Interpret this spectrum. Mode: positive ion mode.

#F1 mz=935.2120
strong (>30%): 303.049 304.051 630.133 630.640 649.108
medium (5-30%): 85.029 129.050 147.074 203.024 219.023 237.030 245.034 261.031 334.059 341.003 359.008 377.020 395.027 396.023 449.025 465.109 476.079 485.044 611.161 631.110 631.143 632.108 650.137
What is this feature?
Fragments with one fitting formula: 85.029 C4H5O2+. Observed at 2.7 min.

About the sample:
Source: Homo sapiens
Mass spectrometer: impact
This injection: extract: ethanol-water (9:1); method: C18 reverse phase, ESI positive, Maxis Impact HD; clinical group: healthy; material: feces; time: day 24
Study: Malawi Legume Study
Accession: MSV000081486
